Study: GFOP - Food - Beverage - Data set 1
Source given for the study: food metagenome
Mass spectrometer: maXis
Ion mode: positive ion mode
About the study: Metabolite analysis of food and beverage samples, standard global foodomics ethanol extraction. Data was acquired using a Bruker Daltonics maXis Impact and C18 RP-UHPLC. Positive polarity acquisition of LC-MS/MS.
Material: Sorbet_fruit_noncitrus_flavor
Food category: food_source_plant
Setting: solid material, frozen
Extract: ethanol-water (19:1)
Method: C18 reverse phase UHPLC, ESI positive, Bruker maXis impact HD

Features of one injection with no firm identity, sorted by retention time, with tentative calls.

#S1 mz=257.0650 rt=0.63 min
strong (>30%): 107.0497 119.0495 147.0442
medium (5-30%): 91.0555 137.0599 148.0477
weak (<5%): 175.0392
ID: [M+H]+ of C11H12O7, probably Piscidic Acid, O=C(O)C(O)C(O)(Cc1ccc(O)cc1)C(=O)O. (p = 0.72).
Peaks: m/z 107.0497 C7H7O+ hydroxybenzyl; m/z 119.0495 C8H7O+ loss of C3H6O6; m/z 137.0599 C8H9O2+ loss of C3H4O5; m/z 147.0442 C9H7O2+ loss of C2H6O5; m/z 175.0392 C10H7O3+ loss of CH6O4
Structure candidates for C11H12O7 [M+H]+, most likely first: 72% Piscidic Acid, O=C(O)C(O)C(O)(Cc1ccc(O)cc1)C(=O)O; 28% something else

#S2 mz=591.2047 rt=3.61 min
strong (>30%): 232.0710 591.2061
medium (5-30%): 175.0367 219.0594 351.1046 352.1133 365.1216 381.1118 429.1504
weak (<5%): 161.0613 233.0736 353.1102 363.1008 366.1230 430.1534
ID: [M+Na]+ of C27H36O13; a weak lead is Citrusin B, COc1cc(C(O)C(CO)Oc2c(OC)cc(C=CCO)cc2OC)ccc1OC1OC(CO)C(O)C(O)C1O or something close to it. Likely class: Lignan glycosides. (p = 0.60).
Peaks: m/z 175.0367 C8H8NaO3+; m/z 232.0710 C11H13NaO4+•; m/z 351.1046 C15H20NaO8+; m/z 352.1133 C15H21NaO8+•; m/z 429.1504 C21H26NaO8+ loss of C6H10O5; m/z 591.2061 C27H36NaO13+ (precursor)
Structure candidates for C27H36O13 [M+Na]+, most likely first: 60% Citrusin B, COc1cc(C(O)C(CO)Oc2c(OC)cc(C=CCO)cc2OC)ccc1OC1OC(CO)C(O)C(O)C1O; 40% something else

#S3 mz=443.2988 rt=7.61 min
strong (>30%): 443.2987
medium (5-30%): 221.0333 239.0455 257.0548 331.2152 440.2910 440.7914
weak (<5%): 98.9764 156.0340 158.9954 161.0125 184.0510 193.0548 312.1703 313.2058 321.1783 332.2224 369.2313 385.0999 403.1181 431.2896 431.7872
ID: The ion is C22H44NaO7+. This ion alone may not settle the call.

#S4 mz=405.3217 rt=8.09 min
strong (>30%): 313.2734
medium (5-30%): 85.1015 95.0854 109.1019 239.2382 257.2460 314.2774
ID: [M+H]+ of C22H44O6; a weak lead is [3-(2,3-dihydroxypropoxy)-2-hydroxypropyl] hexadecanoate, CCCCCCCCCCCCCCCC(=O)OCC(O)COCC(O)CO or something close to it. Likely class: Glycerolipids. (p = 0.51).
Peaks: m/z 85.1015 C6H13+; m/z 95.0854 C7H11+; m/z 109.1019 C8H13+; m/z 239.2382 C16H31O+ loss of C6H14O5; m/z 313.2734 C19H37O3+ loss of C3H8O3
Structure candidates for C22H44O6 [M+H]+, most likely first: 29% [3-(2,3-dihydroxypropoxy)-2-hydroxypropyl] hexadecanoate, CCCCCCCCCCCCCCCC(=O)OCC(O)COCC(O)CO; 3% CCCCCCCCCCCCCCCC(=O)OC(CO)COCC(O)CO (in silico); 68% something else

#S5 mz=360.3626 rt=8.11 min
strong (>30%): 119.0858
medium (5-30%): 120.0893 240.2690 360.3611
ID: [M]+ of C25H46N; a weak lead is (4-ethylphenyl)methyl-dimethyl-tetradecylazanium, CCCCCCCCCCCCCC[N+](C)(C)Cc1ccc(CC)cc1 or something close to it. Likely class: Benzene and substituted derivatives. (p = 0.61).
Peaks: m/z 119.0858 C9H11+; m/z 240.2690 C16H34N+ loss of C9H12; m/z 360.3611 C25H46N+ (precursor)
Structure candidates for C25H46N [M]+, most likely first: 61% (4-ethylphenyl)methyl-dimethyl-tetradecylazanium, CCCCCCCCCCCCCC[N+](C)(C)Cc1ccc(CC)cc1; 39% something else

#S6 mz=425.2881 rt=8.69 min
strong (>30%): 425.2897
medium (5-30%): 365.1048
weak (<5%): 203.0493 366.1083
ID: Ion formula probably C22H42NaO6+. This ion alone may not settle the call.

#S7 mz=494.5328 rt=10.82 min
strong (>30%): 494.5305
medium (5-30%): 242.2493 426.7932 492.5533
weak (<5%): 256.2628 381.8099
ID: Reads as inorganic or metal-containing ion. (p = 0.65)
